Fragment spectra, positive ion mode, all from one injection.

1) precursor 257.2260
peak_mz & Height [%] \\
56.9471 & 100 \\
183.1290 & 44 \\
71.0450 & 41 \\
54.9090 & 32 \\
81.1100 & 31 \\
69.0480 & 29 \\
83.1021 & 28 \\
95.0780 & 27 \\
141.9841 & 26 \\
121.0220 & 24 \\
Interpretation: No annotation. Eluted at 55.2 min.

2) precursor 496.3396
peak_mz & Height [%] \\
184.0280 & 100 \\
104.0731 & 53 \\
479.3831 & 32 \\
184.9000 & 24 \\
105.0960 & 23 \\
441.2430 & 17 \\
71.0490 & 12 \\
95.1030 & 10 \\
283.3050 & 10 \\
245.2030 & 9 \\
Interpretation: Ion formula probably C24H51NO7P+. Some main peaks are unassigned, so the spectrum may be mixed. Eluted at 55.2 min.

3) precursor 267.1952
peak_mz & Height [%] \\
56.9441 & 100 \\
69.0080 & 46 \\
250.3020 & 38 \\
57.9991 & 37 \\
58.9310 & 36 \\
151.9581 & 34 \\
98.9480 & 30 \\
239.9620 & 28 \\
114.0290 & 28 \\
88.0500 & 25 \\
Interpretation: No confident match or formula. Eluted at 55.2 min.

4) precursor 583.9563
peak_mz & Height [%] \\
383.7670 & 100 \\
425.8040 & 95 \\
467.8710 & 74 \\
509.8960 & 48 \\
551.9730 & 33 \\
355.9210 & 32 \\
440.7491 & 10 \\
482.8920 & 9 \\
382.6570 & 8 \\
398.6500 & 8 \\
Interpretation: Likely inorganic or metal-containing ion. Eluted at 55.2 min.

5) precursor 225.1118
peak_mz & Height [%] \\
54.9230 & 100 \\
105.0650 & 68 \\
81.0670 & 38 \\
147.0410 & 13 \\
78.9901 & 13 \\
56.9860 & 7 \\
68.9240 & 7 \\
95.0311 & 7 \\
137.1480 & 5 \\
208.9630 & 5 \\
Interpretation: Ion formula C12H17O4+; adduct and structure open. This scan alone may not settle the call. Eluted at 55.2 min.

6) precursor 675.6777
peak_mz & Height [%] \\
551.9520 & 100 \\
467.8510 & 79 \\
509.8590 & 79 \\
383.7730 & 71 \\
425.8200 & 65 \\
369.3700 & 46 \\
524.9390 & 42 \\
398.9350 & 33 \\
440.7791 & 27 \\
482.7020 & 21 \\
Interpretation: Likely inorganic or metal-containing ion. Eluted at 55.2 min.

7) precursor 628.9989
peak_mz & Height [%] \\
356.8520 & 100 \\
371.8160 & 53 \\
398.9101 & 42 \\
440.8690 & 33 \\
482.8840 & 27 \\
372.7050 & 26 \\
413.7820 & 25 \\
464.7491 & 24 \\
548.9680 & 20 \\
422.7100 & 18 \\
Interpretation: Likely inorganic or metal-containing ion. Eluted at 55.3 min.

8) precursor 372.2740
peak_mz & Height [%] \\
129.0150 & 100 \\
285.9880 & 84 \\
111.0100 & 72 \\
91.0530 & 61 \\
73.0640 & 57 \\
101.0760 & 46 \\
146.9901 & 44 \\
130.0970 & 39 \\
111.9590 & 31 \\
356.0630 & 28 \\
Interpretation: Ion formula probably C20H38NO5+. Some main peaks are unassigned, so the spectrum may be mixed. Eluted at 55.3 min.

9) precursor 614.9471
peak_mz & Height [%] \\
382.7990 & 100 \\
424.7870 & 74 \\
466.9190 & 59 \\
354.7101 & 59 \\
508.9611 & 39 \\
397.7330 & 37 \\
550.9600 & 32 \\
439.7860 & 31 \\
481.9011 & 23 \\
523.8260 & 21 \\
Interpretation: Likely inorganic or metal-containing ion. Eluted at 55.3 min.

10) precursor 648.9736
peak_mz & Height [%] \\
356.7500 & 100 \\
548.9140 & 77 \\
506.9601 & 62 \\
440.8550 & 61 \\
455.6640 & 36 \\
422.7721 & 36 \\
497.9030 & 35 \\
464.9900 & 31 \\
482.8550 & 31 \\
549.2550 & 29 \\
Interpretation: Likely inorganic or metal-containing ion. Eluted at 55.3 min.

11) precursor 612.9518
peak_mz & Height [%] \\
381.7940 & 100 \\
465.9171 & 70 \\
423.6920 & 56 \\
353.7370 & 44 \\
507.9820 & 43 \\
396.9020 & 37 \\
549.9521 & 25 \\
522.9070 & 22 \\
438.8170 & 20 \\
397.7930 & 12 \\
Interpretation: Likely inorganic or metal-containing ion. Eluted at 55.3 min.

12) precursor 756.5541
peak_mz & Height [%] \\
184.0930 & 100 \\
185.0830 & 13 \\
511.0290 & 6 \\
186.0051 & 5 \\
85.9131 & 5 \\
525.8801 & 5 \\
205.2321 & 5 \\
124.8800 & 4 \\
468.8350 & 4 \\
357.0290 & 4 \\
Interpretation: Ion formula probably C42H79NO8P+. Eluted at 55.3 min.

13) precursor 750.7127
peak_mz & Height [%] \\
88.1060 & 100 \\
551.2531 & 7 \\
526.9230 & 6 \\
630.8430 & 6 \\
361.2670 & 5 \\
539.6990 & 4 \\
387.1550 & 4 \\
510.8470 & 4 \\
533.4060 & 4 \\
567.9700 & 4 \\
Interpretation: Ion formula probably C51H92NO2+. Some main peaks are unassigned, so the spectrum may be mixed. Eluted at 55.3 min.

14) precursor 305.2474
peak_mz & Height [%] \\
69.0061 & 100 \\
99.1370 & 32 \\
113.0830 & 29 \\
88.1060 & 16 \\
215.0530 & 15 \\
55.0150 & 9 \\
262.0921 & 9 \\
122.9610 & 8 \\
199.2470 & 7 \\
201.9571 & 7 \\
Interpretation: Ion formula probably C20H33O2+. Some main peaks are unassigned, so the spectrum may be mixed. Eluted at 55.3 min.

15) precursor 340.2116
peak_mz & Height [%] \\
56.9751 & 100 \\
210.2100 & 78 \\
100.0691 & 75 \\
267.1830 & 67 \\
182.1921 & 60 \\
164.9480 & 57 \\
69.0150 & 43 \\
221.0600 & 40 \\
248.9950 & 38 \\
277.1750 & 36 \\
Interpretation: Ion formula probably C18H30NO5+. Eluted at 55.3 min.

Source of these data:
Organism or sample type: Homo sapiens
Mass spectrometer: Orbitrap Eclipse
Run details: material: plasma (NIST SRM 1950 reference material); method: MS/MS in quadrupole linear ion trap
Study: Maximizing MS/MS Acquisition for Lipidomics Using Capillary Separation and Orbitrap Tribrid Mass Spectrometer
Keywords: lipidomics, nanoLC, tribrid instrument
MassIVE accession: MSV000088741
